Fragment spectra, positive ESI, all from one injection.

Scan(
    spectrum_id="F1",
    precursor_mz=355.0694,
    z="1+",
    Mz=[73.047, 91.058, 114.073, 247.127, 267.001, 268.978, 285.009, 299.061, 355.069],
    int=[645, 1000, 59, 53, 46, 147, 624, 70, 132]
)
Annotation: Reads as siloxane background ion. RT = 0.1 min

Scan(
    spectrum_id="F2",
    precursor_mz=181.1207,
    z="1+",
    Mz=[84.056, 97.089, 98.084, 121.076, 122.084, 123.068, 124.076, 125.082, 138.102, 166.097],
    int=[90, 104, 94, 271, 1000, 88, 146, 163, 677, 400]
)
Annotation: Low-mass fragments fit 166.097 C8H12N3O+, 138.102 C7H12N3+, 125.082 C5H9N4+, 124.076 C7H10NO+, 121.076 C7H9N2+, 84.056 C3H6N3+. RT = 0.1 min

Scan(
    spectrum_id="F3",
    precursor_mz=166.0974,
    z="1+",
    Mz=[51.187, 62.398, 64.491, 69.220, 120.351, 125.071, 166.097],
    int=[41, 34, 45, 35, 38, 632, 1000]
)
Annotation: Composition C8H12N3O+; not identified further. A better scan would help confirm this. RT = 0.1 min.
Peak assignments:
125.071 C6H9N2O+
166.097 C8H12N3O+ (precursor)

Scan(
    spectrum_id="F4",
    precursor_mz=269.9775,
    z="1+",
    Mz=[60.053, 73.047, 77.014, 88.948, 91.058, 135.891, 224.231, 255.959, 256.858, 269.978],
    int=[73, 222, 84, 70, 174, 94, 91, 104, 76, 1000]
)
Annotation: Reads as siloxane background ion. A better scan would help confirm this. RT = 0.1 min

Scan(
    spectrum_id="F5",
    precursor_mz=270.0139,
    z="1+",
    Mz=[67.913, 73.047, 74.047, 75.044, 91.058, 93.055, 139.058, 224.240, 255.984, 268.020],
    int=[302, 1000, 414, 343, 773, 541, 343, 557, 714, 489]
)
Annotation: Reads as siloxane background ion. A better scan would help confirm this. RT = 0.1 min

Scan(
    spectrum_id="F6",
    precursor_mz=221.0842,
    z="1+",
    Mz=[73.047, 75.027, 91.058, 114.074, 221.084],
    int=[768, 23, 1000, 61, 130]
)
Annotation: Reads as metal adduct ion. RT = 0.1 min

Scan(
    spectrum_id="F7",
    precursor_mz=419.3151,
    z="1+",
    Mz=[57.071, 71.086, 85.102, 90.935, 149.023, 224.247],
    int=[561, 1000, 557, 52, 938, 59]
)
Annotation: Low-mass fragments fit 149.023 C8H5O3+, 85.102 C6H13+, 71.086 C5H11+. Possible markers: 149.023 (phthalate). RT = 0.1 min

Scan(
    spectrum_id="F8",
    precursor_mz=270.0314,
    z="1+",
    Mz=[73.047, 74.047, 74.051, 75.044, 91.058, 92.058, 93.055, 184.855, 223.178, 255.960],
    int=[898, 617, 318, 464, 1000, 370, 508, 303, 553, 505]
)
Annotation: Reads as siloxane background ion. A better scan would help confirm this. RT = 0.2 min

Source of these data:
Mass spectrometer: Q Exactive HF
Sample metadata: run type: blank
Title: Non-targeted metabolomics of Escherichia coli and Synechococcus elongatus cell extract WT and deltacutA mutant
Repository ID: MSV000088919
